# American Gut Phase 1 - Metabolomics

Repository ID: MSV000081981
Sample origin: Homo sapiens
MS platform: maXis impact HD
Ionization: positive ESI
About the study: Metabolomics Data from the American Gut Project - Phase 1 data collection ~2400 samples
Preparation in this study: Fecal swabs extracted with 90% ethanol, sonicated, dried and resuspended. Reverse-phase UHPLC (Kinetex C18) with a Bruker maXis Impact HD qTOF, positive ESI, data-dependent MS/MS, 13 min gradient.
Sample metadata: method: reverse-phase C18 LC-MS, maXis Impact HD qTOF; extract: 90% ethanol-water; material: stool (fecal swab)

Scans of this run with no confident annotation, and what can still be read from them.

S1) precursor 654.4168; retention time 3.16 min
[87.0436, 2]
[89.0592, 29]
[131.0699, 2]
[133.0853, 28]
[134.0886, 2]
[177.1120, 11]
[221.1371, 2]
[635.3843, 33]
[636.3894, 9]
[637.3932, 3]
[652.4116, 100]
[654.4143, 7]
[M+NH4]+ of C28H58O15; best candidate, uncertain: HO-PEG14-OH, OCCOCCOCCOCCOCCOCCOCCOCCOCCOCCOCCOCCOCCOCCO. What was isolated is the M+2 isotope of that ion.

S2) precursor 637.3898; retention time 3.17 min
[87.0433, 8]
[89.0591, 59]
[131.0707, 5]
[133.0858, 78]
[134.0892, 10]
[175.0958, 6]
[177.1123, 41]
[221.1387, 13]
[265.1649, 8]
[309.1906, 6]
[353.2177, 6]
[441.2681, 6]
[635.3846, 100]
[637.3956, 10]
Tentatively HO-PEG14-OH, OCCOCCOCCOCCOCCOCCOCCOCCOCCOCCOCCOCCOCCOCCO or a related isomer (C28H58O15, [M+H]+). What was isolated is the M+2 isotope of that ion.

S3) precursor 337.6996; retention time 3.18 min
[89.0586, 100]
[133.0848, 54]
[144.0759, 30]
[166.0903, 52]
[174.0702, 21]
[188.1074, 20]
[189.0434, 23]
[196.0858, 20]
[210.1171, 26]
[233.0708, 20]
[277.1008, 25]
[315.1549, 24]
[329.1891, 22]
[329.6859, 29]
Fragments with one fitting formula: 89.0586 C4H9O2+. No formula scored well. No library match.

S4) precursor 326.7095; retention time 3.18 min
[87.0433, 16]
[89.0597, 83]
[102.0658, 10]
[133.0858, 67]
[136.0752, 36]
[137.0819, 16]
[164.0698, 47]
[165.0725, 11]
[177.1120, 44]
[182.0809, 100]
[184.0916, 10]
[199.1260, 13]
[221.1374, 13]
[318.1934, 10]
Fragments with one fitting formula: 89.0597 C4H9O2+, 87.0433 C4H7O2+. No formula scored well. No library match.

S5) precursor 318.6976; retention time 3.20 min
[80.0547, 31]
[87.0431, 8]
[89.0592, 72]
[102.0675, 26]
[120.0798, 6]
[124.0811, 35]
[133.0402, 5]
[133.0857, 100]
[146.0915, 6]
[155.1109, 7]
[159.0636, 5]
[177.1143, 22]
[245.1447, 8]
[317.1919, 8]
Fragments with one fitting formula: 89.0592 C4H9O2+, 87.0431 C4H7O2+. No formula scored well. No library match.

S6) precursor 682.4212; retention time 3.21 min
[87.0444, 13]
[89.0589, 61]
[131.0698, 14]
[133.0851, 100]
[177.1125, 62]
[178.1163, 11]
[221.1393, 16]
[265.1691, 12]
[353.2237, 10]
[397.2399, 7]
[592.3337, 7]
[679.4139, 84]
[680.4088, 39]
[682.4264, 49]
Likely formula C29H60O16 ([M+NH4]+, ion C29H64NO16+). Likely class: Organooxygen compounds.
Assigned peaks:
  682.4264: precursor
  353.2237: C27H29+
  221.1393: C13H19NO2+•
  177.1125: C8H17O4+
  131.0698: C6H11O3+
  89.0589: C4H9O2+
  87.0444: C4H7O2+

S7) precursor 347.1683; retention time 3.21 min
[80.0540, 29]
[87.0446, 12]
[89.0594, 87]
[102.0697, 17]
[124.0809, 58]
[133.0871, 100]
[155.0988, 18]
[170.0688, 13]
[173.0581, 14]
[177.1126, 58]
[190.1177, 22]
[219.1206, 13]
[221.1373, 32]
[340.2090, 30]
Fragments with one fitting formula: 89.0594 C4H9O2+, 87.0446 C4H7O2+. No formula scored well. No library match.

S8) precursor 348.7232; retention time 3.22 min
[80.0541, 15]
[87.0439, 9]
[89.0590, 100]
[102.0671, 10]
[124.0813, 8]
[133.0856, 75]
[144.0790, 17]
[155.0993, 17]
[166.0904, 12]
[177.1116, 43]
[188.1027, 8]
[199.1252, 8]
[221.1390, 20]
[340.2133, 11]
Fragments with one fitting formula: 89.0590 C4H9O2+, 87.0439 C4H7O2+. No formula scored well. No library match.

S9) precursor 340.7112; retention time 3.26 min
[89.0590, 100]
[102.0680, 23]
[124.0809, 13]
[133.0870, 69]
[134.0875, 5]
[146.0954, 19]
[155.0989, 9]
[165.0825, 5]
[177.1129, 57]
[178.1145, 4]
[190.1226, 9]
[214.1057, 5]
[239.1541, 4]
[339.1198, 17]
Fragments with one fitting formula: 89.0590 C4H9O2+. No formula scored well. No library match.

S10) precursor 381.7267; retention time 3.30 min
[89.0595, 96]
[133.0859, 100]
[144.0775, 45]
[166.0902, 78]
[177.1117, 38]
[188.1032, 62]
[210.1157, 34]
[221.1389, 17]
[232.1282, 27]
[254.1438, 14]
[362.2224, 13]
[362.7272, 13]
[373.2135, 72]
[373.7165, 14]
Fragments with one fitting formula: 89.0595 C4H9O2+. No formula scored well. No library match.

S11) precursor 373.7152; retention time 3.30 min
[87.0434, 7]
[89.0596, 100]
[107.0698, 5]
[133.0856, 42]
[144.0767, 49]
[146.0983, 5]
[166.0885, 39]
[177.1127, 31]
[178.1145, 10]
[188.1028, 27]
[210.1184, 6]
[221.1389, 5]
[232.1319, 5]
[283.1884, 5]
Fragments with one fitting formula: 89.0596 C4H9O2+, 87.0434 C4H7O2+. No formula scored well. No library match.

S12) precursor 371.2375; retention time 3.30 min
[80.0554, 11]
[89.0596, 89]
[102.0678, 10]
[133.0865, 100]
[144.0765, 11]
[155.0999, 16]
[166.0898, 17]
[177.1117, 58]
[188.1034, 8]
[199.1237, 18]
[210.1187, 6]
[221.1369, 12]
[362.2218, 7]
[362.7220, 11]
Fragments with one fitting formula: 89.0596 C4H9O2+. No formula scored well. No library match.

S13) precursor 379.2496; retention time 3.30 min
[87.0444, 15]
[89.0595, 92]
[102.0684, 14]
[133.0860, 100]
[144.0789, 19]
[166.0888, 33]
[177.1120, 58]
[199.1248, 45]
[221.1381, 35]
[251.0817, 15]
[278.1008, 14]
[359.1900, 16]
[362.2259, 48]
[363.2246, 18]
Best ion formula, uncertain: C22H35O5+. A better scan would help confirm this.
Assigned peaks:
  87.0444: C4H7O2+

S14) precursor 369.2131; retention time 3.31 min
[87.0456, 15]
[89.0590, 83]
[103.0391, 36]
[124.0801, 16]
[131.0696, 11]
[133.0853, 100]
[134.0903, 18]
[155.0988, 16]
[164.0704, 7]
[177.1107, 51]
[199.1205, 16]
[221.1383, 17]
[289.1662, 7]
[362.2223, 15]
Likely magnesium adduct ion: MgC15H36NO5Cl+.

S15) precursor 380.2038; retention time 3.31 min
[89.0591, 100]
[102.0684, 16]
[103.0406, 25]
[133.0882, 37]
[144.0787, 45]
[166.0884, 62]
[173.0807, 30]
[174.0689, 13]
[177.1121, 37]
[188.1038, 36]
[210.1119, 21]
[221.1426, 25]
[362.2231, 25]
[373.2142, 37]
Likely magnesium adduct ion: MgC17H30N3O5+.

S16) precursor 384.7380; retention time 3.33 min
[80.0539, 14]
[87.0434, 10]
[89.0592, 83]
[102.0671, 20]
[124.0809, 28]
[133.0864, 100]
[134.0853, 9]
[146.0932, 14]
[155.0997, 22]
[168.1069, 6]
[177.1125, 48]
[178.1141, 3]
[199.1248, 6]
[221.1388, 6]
Fragments with one fitting formula: 89.0592 C4H9O2+, 87.0434 C4H7O2+. No formula scored well. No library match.

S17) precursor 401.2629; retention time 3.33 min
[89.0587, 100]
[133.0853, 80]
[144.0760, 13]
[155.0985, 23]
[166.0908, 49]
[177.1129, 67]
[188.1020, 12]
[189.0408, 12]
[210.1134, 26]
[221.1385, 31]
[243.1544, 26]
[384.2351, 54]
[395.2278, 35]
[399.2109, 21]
Best ion formula, uncertain: C20H37N2O6+. A better scan would help confirm this.
Assigned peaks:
  384.2351: C20H34NO6+ (loss of NH3)
  221.1385: C10H21O5+ (loss of C10H16N2O)
  210.1134: C11H16NO3+ (loss of C9H21NO3)
  189.0408: C10H7NO3+•
  177.1129: C8H17O4+
  89.0587: C4H9O2+

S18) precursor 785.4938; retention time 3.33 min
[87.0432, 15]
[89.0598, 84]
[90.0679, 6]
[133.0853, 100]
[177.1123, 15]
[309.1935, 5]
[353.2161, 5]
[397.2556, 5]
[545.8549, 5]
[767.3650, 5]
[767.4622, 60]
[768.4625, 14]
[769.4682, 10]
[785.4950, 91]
[M+NH4]+ of C34H70O18, probably HO-PEG17-OH, OCCOCCOCCOCCOCCOCCOCCOCCOCCOCCOCCOCCOCCOCCOCCOCCOCCO. What was isolated is the M+1 isotope of that ion.

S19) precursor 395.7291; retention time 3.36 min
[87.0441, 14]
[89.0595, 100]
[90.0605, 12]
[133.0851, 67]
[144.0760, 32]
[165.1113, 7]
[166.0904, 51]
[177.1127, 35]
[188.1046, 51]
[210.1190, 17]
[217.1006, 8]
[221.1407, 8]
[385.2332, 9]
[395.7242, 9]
Fragments with one fitting formula: 144.0760 C5H10N3O2+, 89.0595 C4H9O2+, 87.0441 C4H7O2+. No formula scored well. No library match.

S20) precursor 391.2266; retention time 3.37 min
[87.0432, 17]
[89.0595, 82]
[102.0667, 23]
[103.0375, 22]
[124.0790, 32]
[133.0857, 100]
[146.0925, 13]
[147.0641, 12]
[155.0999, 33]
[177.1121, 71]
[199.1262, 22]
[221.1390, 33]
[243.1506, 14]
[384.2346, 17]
Likely magnesium adduct ion: MgC14H36N2O7Na+.

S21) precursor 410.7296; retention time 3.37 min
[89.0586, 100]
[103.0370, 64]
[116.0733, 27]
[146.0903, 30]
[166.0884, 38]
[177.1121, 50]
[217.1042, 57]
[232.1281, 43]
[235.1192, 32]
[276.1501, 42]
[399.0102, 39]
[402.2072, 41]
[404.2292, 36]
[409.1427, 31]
Fragments with one fitting formula: 89.0586 C4H9O2+. No formula scored well. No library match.

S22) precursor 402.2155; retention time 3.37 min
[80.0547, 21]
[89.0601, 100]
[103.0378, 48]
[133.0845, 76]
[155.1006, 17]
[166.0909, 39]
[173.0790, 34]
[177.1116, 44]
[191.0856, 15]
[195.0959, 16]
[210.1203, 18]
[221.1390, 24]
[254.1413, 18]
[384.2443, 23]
Likely magnesium adduct ion: MgC12H34N4O9+.

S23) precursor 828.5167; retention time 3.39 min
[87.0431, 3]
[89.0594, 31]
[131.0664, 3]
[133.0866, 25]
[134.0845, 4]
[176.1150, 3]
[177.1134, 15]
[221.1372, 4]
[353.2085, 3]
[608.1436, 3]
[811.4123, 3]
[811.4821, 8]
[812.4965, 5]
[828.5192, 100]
Best ion formula, uncertain: C36H78NO19+. Likely class: Organooxygen compounds.
Assigned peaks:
  828.5192: precursor
  353.2085: C23H29O3+
  221.1372: C10H21O5+
  177.1134: C11H15NO+•
  89.0594: C4H9O2+
  87.0431: C4H7O2+

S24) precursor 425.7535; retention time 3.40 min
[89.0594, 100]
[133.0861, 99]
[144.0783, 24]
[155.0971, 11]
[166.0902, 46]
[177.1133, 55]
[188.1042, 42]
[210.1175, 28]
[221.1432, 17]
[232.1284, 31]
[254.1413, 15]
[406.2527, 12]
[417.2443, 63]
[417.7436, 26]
Fragments with one fitting formula: 89.0594 C4H9O2+. No formula scored well. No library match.

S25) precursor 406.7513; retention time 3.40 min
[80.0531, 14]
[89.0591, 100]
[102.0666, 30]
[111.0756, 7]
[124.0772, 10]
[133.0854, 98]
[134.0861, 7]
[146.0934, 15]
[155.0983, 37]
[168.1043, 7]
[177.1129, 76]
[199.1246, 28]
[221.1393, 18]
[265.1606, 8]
Fragments with one fitting formula: 89.0591 C4H9O2+. No formula scored well. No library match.

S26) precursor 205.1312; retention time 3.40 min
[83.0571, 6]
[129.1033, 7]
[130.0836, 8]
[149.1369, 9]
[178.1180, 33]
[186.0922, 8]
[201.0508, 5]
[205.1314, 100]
Ion formula C10H18N2NaO+; adduct and structure open. A better scan would help confirm this.

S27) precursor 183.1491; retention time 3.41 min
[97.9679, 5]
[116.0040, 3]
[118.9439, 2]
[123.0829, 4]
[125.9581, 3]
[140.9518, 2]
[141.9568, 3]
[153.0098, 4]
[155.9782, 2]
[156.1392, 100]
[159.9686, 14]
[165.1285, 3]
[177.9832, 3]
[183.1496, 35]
Ion formula C10H19N2O+; adduct and structure open. A better scan would help confirm this.

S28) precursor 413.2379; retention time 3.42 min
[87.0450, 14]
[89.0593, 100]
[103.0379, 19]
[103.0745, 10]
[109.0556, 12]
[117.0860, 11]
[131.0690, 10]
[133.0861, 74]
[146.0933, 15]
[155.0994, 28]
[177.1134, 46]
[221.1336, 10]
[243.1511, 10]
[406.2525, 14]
Likely magnesium adduct ion: MgC15H39N3O6S+.

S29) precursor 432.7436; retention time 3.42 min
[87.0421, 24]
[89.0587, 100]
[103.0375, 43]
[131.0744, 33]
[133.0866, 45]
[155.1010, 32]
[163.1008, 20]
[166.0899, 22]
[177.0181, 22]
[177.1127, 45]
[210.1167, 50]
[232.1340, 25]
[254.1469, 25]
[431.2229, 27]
Fragments with one fitting formula: 89.0587 C4H9O2+. No formula scored well. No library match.
